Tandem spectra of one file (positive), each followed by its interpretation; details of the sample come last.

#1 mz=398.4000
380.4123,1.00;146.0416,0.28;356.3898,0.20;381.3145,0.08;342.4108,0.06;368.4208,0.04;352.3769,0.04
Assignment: Best ion formula, uncertain: C25H52NO2+. This scan alone may not settle the call. Much of the strong signal is not assigned to this ion. Retention 44.1 min.

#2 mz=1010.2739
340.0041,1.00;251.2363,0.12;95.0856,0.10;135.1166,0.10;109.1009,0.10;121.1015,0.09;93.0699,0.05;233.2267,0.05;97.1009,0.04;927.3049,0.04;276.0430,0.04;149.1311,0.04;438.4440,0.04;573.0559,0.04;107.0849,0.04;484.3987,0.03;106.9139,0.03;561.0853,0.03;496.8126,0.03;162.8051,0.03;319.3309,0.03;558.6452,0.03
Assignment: Small ions: 135.1166 C10H15+, 121.1015 C9H13+, 109.1009 C8H13+, 95.0856 C7H11+, 93.0699 C7H9+. Retention 44.1 min.

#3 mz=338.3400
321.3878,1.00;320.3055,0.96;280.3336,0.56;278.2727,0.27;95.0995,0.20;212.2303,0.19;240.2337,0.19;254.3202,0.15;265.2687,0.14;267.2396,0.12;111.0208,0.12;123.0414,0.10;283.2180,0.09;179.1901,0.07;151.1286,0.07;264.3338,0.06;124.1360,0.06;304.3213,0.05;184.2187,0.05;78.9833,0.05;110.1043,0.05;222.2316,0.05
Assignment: Best ion formula, uncertain: C22H44NO+. This scan alone may not settle the call. Retention 44.2 min.

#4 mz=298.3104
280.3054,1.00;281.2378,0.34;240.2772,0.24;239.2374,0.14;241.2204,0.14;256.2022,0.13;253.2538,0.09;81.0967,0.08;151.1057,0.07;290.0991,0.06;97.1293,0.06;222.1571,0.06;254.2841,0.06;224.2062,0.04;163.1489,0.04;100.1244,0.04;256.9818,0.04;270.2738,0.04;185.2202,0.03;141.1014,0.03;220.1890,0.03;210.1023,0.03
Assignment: Best ion formula, uncertain: C19H40NO+. Retention 44.1 min.

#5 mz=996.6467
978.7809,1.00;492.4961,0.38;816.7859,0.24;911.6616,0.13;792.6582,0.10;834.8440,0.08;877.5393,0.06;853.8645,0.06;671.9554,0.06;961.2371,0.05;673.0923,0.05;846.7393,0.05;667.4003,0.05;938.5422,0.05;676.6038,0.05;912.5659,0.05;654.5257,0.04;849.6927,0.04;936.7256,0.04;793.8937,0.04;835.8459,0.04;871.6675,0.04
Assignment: Best ion formula, uncertain: C50H94NO18+. This ion alone may not settle the call. Much of the strong signal is not assigned to this ion. Retention 44.3 min.

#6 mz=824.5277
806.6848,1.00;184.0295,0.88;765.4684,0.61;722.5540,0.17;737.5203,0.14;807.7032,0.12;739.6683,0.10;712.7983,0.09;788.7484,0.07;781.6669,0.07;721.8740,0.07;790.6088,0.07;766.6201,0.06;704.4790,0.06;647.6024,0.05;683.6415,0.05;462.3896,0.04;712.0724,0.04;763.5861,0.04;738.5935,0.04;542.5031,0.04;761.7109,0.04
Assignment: Best ion formula, uncertain: C41H79NO13P+. This ion alone may not settle the call. Much of the strong signal is not assigned to this ion. Retention 43.8 min.

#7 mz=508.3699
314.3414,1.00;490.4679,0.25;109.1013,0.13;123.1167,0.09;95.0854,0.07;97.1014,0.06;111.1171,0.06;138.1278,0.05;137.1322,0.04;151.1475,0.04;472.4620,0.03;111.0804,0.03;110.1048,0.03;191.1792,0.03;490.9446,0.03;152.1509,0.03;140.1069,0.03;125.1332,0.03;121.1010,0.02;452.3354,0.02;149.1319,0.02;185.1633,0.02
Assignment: Small ions: 138.1278 C9H16N+, 123.1167 C9H15+, 111.1171 C8H15+, 109.1013 C8H13+, 97.1014 C7H13+, 95.0854 C7H11+. Retention 44.1 min.

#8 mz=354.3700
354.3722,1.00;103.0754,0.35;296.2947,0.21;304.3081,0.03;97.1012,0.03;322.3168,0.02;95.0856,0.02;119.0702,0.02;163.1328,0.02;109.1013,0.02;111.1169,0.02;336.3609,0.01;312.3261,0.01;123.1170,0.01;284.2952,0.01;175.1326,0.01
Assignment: Best ion formula, uncertain: C23H48NO+. Retention 44.0 min.

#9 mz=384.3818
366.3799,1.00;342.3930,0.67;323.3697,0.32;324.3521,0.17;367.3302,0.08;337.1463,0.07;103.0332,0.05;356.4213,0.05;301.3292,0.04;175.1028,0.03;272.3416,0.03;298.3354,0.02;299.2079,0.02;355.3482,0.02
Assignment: Composition C24H50NO2+; not identified further. This scan alone may not settle the call. Much of the strong signal is not assigned to this ion. Retention 44.0 min.

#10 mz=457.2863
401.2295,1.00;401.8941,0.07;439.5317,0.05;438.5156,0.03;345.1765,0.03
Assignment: Best ion formula, uncertain: C28H42O3P+. This scan alone may not settle the call. Much of the strong signal is not assigned to this ion. Retention 43.8 min.

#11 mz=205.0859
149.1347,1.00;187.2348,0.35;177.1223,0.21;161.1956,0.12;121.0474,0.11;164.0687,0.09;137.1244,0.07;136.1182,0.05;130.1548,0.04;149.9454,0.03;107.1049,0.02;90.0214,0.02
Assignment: Best ion formula, uncertain: C12H13O3+. This scan alone may not settle the call. Much of the strong signal is not assigned to this ion. Retention 43.9 min.

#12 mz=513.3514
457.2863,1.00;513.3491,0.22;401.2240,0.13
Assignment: Best ion formula, uncertain: C32H50O3P+. Estimated probability 0.72. Retention 43.7 min.
Structure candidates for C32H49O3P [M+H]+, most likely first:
CC(C)COp1oc2c(C(C)(C)C)cc(C(C)(C)C)cc2c2cc(C(C)(C)C)cc(C(C)(C)C)c2o1 0.12
CCCCOp1oc2c(C(C)(C)C)cc(C(C)(C)C)cc2c2cc(C(C)(C)C)cc(C(C)(C)C)c2o1 (in silico) 0.08
CC(C)COp1oc2c(CC(C)C)cc(CC(C)C)cc2c2cc(CC(C)C)cc(CC(C)C)c2o1 0.04
not listed 0.76
Peaks:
401.2240 C24H34O3P+
457.2863 C28H42O3P+ (C4H8 lost)
513.3491 C32H50O3P+ (precursor)

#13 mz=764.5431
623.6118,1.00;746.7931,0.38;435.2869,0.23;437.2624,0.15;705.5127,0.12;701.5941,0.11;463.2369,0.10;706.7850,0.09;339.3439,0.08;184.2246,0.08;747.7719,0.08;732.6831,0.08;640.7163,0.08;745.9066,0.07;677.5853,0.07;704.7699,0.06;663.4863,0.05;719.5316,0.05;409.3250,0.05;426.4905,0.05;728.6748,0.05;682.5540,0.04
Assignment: Best ion formula, uncertain: C40H79NO10P+. Much of the strong signal is not assigned to this ion. Retention 43.6 min.

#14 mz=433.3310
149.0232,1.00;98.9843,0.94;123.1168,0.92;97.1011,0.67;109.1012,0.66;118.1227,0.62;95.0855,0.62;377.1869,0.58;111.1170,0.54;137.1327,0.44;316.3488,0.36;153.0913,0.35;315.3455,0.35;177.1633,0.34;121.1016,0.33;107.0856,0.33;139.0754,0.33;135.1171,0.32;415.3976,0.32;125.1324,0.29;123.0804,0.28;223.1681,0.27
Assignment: Best ion formula, uncertain: C27H45O4+. Estimated probability 0.57. Retention 43.6 min.
Peaks:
95.0855 C7H11+
97.1011 C7H13+
107.0856 C8H11+
109.1012 C8H13+
111.1170 C8H15+
121.1016 C9H13+
123.0804 C8H11O+
123.1168 C9H15+
125.1324 C9H17+
135.1171 C10H15+
137.1327 C10H17+
139.0754 C8H11O2+
149.0232 C8H5O3+
153.0913 C9H13O2+
177.1633 C13H21+
223.1681 C14H23O2+

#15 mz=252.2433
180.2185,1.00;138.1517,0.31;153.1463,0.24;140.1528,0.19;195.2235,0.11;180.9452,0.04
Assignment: Composition C15H30N3+; not identified further. This scan alone may not settle the call. Much of the strong signal is not assigned to this ion. Retention 43.9 min.

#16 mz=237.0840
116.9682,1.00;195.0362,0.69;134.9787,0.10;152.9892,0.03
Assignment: Probably not a sample metabolite as such: calcium adduct ion, CaC8H21O3S+. Estimated probability 0.93. Retention 43.7 min.

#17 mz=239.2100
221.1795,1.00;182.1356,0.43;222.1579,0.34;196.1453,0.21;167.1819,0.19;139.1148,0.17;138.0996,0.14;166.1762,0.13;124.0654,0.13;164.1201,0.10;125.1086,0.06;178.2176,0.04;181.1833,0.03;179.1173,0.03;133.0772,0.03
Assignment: Composition C14H27N2O+; not identified further. This scan alone may not settle the call. Much of the strong signal is not assigned to this ion. Retention 43.9 min.

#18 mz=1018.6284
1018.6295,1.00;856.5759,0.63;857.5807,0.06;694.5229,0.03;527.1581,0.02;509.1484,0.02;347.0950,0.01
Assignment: Tentatively iGb3Cer d18:1/14:0, CCCCCCCCCCCCCC=CC(O)C(COC1OC(CO)C(OC2OC(CO)C(O)C(OC3OC(CO)C(O)C(O)C3O)C2O)C(O)C1O)NC(=O)CCCCCCCCCCCCC or a related isomer (C50H93NO18, [M+Na]+). Likely class: Sphingolipids. Estimated probability 0.52. Retention 44.3 min.
Structure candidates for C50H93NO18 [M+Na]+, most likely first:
CCCCCCCCCCCCCC=CC(O)C(COC1OC(CO)C(OC2OC(CO)C(OC3OC(CO)C(O)C(O)C3O)C(O)C2O)C(O)C1O)NC(=O)CCCCCCCCCCCCC 0.25
iGb3Cer d18:1/14:0, CCCCCCCCCCCCCC=CC(O)C(COC1OC(CO)C(OC2OC(CO)C(O)C(OC3OC(CO)C(O)C(O)C3O)C2O)C(O)C1O)NC(=O)CCCCCCCCCCCCC 0.09
CCCCCCCCCCCCC=CC(O)C(COC1OC(CO)C(OC2OC(CO)C(OC3OC(CO)C(O)C(O)C3O)C(O)C2O)C(O)C1O)NC(=O)CCCCCCCCCCCCCC 0.04
CCCCCCCCCCCC=CC(O)C(COC1OC(CO)C(OC2OC(CO)C(OC3OC(CO)C(O)C(O)C3O)C(O)C2O)C(O)C1O)NC(=O)CCCCCCCCCCCCCCC 0.04
CCCCCCCCCCCCCCCC=CC(O)C(COC1OC(CO)C(OC2OC(CO)C(OC3OC(CO)C(O)C(O)C3O)C(O)C2O)C(O)C1O)NC(=O)CCCCCCCCCCC 0.03
not listed 0.55
Peaks:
694.5229 C38H73NNaO8+
856.5759 C44H83NNaO13+
1018.6295 C50H93NNaO18+ (precursor)

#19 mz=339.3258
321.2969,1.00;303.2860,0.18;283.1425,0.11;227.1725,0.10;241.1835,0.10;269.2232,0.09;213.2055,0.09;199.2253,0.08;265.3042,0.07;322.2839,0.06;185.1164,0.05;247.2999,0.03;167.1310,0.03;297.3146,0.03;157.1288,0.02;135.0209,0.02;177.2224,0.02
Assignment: Best ion formula, uncertain: C22H43O2+. Much of the strong signal is not assigned to this ion. Retention 44.2 min.

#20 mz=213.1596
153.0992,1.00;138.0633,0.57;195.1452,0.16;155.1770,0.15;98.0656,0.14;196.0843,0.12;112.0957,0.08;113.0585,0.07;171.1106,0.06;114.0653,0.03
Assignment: Best ion formula, uncertain: C11H21N2O2+. Much of the strong signal is not assigned to this ion. Retention 44.2 min.

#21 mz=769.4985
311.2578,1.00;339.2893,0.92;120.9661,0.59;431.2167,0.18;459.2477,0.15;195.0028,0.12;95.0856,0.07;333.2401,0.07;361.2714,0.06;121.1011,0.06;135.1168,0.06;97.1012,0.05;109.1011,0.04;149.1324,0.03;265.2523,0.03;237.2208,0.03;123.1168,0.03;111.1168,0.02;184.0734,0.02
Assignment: Best ion formula, uncertain: C40H75NaO10P+. Likely class: Glycerophospholipids. Estimated probability 0.69. Retention 43.6 min.
Peaks:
95.0856 C7H11+
97.1012 C7H13+
109.1011 C8H13+
121.1011 C9H13+
135.1168 C10H15+
195.0028 C3H9NaO6P+

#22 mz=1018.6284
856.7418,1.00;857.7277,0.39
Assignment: Best ion formula, uncertain: C50H93NNaO18+. This scan alone may not settle the call. Retention 44.3 min.

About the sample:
Organism: Homo sapiens
Mass spectrometer: LTQ Orbitrap Velos
Study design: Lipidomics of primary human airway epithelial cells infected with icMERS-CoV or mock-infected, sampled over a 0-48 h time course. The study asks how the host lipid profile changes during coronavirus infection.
Material: primary human airway epithelial cells
Method: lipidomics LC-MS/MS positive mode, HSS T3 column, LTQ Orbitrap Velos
Time: 0 h
Treatment: mock infection
Project: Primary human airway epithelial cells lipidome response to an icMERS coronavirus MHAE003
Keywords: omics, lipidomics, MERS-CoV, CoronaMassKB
